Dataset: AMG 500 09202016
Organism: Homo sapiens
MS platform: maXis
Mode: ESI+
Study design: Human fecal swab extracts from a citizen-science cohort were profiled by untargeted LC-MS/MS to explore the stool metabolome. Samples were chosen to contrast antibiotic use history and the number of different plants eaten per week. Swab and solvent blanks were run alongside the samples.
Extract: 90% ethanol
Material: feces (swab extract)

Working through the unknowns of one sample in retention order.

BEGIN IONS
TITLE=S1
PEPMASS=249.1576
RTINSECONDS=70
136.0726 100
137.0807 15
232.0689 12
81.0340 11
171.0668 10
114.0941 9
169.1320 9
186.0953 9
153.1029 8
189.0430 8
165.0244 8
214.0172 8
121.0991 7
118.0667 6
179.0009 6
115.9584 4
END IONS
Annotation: Ion formula probably C12H22N2NaO2+. This ion alone may not settle the call.
Annotated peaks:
81.0340 C5H5O+
136.0726 C6H11NNaO+
169.1320 C9H17N2O+

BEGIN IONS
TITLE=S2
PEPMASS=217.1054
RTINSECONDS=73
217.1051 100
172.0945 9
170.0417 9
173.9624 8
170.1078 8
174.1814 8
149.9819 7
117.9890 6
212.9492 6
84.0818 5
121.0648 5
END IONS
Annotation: Ion formula probably C9H14N4NaO+. This scan alone may not settle the call.

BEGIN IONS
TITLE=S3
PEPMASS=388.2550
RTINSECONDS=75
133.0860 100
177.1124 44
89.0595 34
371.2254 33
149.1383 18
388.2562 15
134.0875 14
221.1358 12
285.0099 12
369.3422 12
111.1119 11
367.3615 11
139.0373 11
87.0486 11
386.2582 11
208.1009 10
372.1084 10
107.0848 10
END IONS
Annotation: [M+NH4]+ of C16H34O9; best candidate, uncertain: Octaethylene glycol, OCCOCCOCCOCCOCCOCCOCCOCCO. This scan alone may not settle the call.
Chance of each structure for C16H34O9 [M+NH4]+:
Octaethylene glycol, OCCOCCOCCOCCOCCOCCOCCOCCO 61%
none of these 39%
Annotated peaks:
89.0595 C4H9O2+
107.0848 C8H11+
133.0860 C6H13O3+
139.0373 C7H7O3+
371.2254 C16H35O9+
388.2562 C16H38NO9+ precursor

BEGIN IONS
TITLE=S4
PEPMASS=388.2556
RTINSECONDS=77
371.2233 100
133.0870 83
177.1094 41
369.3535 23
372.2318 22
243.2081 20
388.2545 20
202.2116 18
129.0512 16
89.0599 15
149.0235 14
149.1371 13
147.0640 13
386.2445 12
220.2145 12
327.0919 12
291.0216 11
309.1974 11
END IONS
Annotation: Ion formula probably C16H38NO9+. This scan alone may not settle the call.

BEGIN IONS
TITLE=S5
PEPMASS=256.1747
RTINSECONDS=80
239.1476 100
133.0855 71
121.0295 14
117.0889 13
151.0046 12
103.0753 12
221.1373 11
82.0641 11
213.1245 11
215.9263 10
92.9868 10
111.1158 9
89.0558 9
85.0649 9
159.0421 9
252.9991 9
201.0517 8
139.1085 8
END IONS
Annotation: Precursor loses NH3 to 239.1476, H2O + NH3 to 221.1373. Fragments with one fitting formula: 85.0649 C5H9O+.

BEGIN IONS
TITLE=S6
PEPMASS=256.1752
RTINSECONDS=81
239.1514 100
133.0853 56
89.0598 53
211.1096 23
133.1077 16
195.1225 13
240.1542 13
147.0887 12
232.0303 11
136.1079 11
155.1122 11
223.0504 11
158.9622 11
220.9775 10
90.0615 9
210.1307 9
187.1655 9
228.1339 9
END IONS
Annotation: Ion formula C10H26NO6+; adduct and structure open. This ion alone may not settle the call.

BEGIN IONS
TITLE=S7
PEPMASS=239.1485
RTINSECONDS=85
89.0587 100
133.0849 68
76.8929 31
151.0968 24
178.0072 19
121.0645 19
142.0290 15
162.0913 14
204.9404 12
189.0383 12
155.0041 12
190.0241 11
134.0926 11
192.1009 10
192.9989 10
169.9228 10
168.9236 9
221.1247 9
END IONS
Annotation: [M+H]+ of C10H22O6; best candidate, uncertain: pentaethylene glycol, OCCOCCOCCOCCOCCO.
Chance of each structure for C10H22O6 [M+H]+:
pentaethylene glycol, OCCOCCOCCOCCOCCO 61%
none of these 39%
Annotated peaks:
89.0587 C4H9O2+
121.0645 C8H9O+
133.0849 C6H13O3+

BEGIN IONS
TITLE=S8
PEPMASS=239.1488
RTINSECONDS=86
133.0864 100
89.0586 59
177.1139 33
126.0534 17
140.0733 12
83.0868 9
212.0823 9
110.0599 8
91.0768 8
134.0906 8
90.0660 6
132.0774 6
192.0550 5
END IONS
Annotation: Ion formula C10H23O6+; adduct and structure open. This scan alone may not settle the call.

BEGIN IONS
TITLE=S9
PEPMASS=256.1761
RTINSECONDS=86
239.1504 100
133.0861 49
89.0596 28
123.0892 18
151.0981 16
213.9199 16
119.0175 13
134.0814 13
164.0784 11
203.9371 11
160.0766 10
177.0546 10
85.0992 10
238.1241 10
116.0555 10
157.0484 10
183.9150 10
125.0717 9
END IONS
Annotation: No confident match or formula.

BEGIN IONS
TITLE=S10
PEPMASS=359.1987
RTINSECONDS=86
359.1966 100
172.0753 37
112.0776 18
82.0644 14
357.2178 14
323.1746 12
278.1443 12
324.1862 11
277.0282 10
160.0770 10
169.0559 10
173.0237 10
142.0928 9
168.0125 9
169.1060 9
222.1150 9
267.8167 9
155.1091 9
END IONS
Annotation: Fragments with one fitting formula: 82.0644 C5H8N+.

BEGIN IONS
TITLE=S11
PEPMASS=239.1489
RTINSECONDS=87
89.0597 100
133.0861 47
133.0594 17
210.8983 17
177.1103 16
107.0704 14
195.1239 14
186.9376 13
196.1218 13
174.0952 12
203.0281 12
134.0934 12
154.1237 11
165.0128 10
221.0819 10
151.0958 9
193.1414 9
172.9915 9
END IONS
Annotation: Tentatively pentaethylene glycol, OCCOCCOCCOCCOCCO or a related isomer (C10H22O6, [M+H]+).
Chance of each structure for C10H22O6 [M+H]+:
pentaethylene glycol, OCCOCCOCCOCCOCCO 45%
none of these 55%
Annotated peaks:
89.0597 C4H9O2+
107.0704 C4H11O3+
133.0861 C6H13O3+
151.0958 C6H15O4+
177.1103 C8H17O4+

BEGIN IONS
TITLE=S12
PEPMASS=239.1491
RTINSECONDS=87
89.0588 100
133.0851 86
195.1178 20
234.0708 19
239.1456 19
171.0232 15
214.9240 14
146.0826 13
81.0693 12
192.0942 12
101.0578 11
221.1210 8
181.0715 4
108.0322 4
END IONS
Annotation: Likely pentaethylene glycol, OCCOCCOCCOCCOCCO (C10H22O6, [M+H]+).
Chance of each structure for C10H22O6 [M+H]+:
pentaethylene glycol, OCCOCCOCCOCCOCCO 71%
none of these 29%
Annotated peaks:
81.0693 C6H9+
89.0588 C4H9O2+ (*CCOCCO)
133.0851 C6H13O3+ (*CCOCCOCCO)
239.1456 C10H23O6+ precursor

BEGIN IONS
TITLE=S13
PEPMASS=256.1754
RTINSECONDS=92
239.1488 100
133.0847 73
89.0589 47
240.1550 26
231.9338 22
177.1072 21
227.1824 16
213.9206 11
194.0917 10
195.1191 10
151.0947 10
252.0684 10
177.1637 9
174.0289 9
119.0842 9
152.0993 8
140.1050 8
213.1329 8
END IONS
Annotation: Ion formula probably C10H26NO6+.

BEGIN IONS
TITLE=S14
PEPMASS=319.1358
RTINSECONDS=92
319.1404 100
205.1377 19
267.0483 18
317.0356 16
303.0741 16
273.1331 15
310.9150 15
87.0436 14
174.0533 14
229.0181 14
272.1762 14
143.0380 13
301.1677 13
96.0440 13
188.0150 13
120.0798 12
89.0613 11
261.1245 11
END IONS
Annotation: Fragments with one fitting formula: 120.0798 C8H10N+, 96.0440 C5H6NO+, 87.0436 C4H7O2+.

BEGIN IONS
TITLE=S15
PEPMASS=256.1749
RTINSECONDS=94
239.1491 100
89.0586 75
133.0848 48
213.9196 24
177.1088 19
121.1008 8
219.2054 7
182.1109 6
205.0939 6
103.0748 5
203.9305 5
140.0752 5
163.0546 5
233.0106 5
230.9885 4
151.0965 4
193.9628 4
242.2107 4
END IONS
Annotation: Ion formula probably C10H26NO6+. This ion alone may not settle the call.
